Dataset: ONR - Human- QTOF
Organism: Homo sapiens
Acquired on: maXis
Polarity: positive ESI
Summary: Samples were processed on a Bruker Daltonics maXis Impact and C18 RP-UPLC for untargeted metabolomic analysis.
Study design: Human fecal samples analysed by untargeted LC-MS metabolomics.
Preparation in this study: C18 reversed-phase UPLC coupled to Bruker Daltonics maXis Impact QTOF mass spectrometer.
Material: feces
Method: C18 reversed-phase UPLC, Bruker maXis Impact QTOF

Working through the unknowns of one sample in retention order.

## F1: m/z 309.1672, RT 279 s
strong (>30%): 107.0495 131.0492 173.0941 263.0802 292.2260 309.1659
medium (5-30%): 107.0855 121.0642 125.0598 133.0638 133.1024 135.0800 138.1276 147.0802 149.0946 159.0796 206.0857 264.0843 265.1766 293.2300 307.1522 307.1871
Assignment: Precursor loses CO2 to 265.1766. Fragments with one fitting formula: 138.1276 C9H16N+, 125.0598 C7H9O2+, 121.0642 C8H9O+, 107.0855 C8H11+, 107.0495 C7H7O+.

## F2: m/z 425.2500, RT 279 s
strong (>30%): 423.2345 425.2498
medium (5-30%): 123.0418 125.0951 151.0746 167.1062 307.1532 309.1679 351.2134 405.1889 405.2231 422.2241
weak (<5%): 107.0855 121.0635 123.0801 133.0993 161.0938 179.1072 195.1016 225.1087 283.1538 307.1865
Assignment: Tentative formulas, best first: C21H38NaO7+ (score 0.19, explains 70%).

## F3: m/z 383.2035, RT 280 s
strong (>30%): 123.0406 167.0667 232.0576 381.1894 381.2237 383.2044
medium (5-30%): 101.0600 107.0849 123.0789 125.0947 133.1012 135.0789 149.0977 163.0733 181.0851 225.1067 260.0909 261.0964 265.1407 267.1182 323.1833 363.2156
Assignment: Best ion formula, uncertain: C18H32NaO7+. This scan alone may not settle the call.

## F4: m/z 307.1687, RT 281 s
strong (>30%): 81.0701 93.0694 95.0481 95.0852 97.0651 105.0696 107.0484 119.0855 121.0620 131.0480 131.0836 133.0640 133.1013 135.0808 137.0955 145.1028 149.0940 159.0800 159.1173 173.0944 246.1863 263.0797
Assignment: Ion formula C21H23O2+; adduct and structure open. This scan alone may not settle the call. (p = 0.95).
Peak formulas, by exact mass: 81.0701 C6H9+ | 93.0694 C7H9+ | 95.0481 C6H7O+ | 95.0852 C7H11+ | 97.0651 C6H9O+ | 105.0696 C8H9+ | 107.0484 C7H7O+ | 119.0855 C9H11+ | 131.0480 C9H7O+ | 133.0640 C9H9O+ | 133.1013 C10H13+ | 135.0808 C9H11O+ | 137.0955 C9H13O+ | 159.0800 C11H11O+ | 159.1173 C12H15+

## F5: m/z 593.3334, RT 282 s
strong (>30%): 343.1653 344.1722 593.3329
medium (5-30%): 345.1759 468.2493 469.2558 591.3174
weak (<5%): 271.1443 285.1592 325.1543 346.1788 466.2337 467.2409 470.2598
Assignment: C33H45N4O6+; most likely C33H44N4O6 as [M+H]+. No structure assigned. Class: Tetrapyrroles and derivatives. (p = 0.73).
Peak formulas, by exact mass: 343.1653 C19H23N2O4+ | 344.1722 C19H24N2O4+• | 593.3329 C33H45N4O6+ precursor
Possible structures for C33H44N4O6 [M+H]+ (probability): CCC1=C(C)C(Cc2[nH]c(C=C3N=C(CC4NC(=O)C(C)C4CC)C(C)=C3CCC(=O)O)c(CCC(=O)O)c2C)NC1=O (in silico) (0.16) | not listed (0.84)

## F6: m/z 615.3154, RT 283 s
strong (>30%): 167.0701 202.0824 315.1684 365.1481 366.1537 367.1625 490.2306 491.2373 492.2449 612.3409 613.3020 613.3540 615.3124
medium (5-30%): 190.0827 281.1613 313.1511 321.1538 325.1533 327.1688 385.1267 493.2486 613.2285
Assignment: C33H44N4NaO6+; most likely C33H44N4O6 as [M+Na]+. No structure assigned. This scan alone may not settle the call. (p = 0.87).
Peak formulas, by exact mass: 167.0701 C9H11O3+ | 190.0827 C9H13NNaO2+ | 281.1613 C16H22N2NaO+ | 313.1511 C16H22N2NaO3+ | 315.1684 C18H23N2O3+ | 325.1533 C19H21N2O3+ | 327.1688 C19H23N2O3+ | 365.1481 C21H21N2O4+ | 367.1625 C19H24N2NaO4+ | 385.1267 C20H18N4NaO3+ | 492.2449 C26H35N3NaO5+ | 615.3124 C33H44N4NaO6+ precursor
Possible structures for C33H44N4O6 [M+Na]+ (probability): Urobilinogen, CCC1=C(C)C(Cc2[nH]c(Cc3[nH]c(CC4NC(=O)C(C)=C4CC)c(C)c3CCC(=O)O)c(CCC(=O)O)c2C)NC1=O (0.42) | CCC1=C(C)C(Cc2[nH]c(Cc3[nH]c(CC4NC(=O)C(CC)=C4C)c(C)c3CCC(=O)O)c(CCC(=O)O)c2C)NC1=O (0.05) | not listed (0.53)

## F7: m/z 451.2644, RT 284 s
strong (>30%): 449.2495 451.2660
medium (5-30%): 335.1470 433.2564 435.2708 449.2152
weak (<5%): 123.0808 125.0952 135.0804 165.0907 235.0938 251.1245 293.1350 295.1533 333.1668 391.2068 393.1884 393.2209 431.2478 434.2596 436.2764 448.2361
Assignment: Fragments with one fitting formula: 165.0907 C10H13O2+, 135.0804 C9H11O+.

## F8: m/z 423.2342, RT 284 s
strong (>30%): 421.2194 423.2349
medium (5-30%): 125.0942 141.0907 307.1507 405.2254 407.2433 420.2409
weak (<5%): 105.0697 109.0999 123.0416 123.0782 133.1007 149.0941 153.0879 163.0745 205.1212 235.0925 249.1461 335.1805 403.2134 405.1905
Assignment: Best ion formula, uncertain: C21H36NaO7+.

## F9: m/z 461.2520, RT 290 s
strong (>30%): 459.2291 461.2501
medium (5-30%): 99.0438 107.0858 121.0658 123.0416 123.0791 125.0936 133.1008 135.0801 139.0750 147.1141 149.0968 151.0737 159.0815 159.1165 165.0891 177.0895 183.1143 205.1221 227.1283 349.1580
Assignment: Best ion formula, uncertain: C26H37O7+. This scan alone may not settle the call.

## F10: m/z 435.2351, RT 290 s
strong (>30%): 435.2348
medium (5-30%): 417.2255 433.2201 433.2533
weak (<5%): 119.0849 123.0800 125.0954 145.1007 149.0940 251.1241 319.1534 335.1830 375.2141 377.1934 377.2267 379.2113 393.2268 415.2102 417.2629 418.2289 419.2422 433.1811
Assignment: Best ion formula, uncertain: C22H36NaO7+. This scan alone may not settle the call.

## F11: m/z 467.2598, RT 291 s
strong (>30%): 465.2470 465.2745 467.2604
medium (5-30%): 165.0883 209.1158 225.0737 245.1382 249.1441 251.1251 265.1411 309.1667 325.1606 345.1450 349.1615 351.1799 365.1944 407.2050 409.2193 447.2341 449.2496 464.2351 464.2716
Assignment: Best ion formula, uncertain: C23H40NaO8+. This scan alone may not settle the call.

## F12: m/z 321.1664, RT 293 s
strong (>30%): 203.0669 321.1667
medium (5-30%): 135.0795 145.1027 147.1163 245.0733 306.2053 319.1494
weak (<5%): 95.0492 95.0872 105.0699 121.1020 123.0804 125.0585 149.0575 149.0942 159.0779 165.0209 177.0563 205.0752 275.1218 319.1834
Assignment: Best ion formula, uncertain: C16H26NaO5+. (p = 0.86).
Peak formulas, by exact mass: 95.0492 C6H7O+ | 105.0699 C8H9+ | 123.0804 C8H11O+ | 125.0585 C7H9O2+ | 135.0795 C9H11O+ | 147.1163 C11H15+ | 149.0575 C7H10NaO2+ | 149.0942 C8H14NaO+ | 159.0779 C9H12NaO+ | 203.0669 C10H12NaO3+ | 321.1667 C16H26NaO5+ precursor
Possible structures for C16H26O5 [M+Na]+ (probability): Artemether, COC1OC2OC3(C)CCC4C(C)CCC(C1C)C24OO3 (0.26) | not listed (0.74)

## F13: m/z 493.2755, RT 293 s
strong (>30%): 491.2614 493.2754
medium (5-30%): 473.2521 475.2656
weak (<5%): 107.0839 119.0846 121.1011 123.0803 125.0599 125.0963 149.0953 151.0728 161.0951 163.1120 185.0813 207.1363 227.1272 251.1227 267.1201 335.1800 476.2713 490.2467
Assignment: Precursor loses H2O to 475.2656. Fragments with one fitting formula: 125.0963 C8H13O+.

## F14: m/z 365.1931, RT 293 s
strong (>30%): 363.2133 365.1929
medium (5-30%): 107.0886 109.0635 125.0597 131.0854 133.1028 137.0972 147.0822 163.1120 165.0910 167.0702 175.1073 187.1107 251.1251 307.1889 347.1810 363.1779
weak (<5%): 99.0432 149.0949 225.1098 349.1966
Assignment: Best ion formula, uncertain: C18H30NaO6+.

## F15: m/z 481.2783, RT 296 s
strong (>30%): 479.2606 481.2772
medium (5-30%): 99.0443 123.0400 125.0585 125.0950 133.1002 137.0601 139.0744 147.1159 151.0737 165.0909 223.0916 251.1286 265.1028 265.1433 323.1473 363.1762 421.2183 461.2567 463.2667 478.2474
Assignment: Best ion formula, uncertain: C26H41O8+. This scan alone may not settle the call.

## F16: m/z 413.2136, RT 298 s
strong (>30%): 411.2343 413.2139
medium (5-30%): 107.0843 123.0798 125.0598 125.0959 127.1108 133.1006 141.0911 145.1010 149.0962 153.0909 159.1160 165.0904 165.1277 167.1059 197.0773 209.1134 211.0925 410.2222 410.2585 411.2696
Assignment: Fragments with one fitting formula: 159.1160 C12H15+, 153.0909 C9H13O2+, 149.0962 C10H13O+, 145.1010 C11H13+, 141.0911 C8H13O2+, 133.1006 C10H13+, 125.0959 C8H13O+, 125.0598 C7H9O2+, 123.0798 C8H11O+.

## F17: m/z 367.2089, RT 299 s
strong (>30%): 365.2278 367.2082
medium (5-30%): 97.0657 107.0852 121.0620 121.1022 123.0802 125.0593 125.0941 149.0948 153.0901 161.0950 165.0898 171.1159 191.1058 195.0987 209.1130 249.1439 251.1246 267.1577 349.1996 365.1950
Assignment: Ion formula C18H32NaO6+; adduct and structure open. This scan alone may not settle the call. (p = 0.90).
Peak formulas, by exact mass: 107.0852 C8H11+ | 121.0620 C6H10NaO+ | 123.0802 C8H11O+ | 125.0593 C7H9O2+ | 125.0941 C6H14NaO+ | 149.0948 C10H13O+ | 153.0901 C9H13O2+ | 161.0950 C11H13O+ | 165.0898 C10H13O2+ | 171.1159 C13H15+ | 191.1058 C12H15O2+ | 195.0987 C9H16NaO3+ | 251.1246 C12H20NaO4+ | 267.1577 C15H23O4+ | 367.2082 C18H32NaO6+ precursor

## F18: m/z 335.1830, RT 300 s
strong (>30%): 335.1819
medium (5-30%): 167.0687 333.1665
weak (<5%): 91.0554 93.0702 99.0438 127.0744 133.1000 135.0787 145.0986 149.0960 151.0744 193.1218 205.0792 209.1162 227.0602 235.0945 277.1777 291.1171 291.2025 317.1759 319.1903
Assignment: Best ion formula, uncertain: C17H28NaO5+. This scan alone may not settle the call.

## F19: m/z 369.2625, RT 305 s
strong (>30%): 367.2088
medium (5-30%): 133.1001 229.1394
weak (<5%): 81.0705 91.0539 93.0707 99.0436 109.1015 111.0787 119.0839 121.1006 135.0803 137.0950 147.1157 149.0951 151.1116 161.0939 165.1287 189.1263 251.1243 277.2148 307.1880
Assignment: Best ion formula, uncertain: C21H37O5+. This scan alone may not settle the call. Some main peaks are unassigned, so the spectrum may be mixed.

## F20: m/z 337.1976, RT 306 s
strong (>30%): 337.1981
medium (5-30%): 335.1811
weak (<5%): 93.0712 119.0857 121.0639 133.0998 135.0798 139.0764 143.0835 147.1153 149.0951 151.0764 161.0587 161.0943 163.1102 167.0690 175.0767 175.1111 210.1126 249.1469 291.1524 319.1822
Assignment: Fragments with one fitting formula: 135.0798 C9H11O+, 119.0857 C9H11+.

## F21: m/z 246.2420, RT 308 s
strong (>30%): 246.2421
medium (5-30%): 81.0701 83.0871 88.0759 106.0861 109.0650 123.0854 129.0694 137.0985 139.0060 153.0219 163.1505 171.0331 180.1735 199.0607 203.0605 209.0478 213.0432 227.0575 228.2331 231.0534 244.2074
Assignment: Best ion formula, uncertain: C14H32NO2+.

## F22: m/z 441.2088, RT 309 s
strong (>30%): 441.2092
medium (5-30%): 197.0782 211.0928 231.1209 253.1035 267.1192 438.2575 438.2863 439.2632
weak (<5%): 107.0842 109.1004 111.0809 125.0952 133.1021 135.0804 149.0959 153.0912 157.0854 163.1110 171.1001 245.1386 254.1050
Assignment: Best ion formula, uncertain: C20H34NaO9+.
Peak formulas, by exact mass: 109.1004 C8H13+ | 111.0809 C7H11O+ | 125.0952 C8H13O+ | 135.0804 C9H11O+ | 149.0959 C10H13O+ | 153.0912 C9H13O2+ | 157.0854 C8H13O3+ | 163.1110 C11H15O+ | 171.1001 C9H15O3+ | 197.0782 C8H14NaO4+ | 211.0928 C9H16NaO4+ | 245.1386 C12H21O5+ | 253.1035 C11H18NaO5+ | 267.1192 C12H20NaO5+ | 441.2092 C20H34NaO9+ precursor
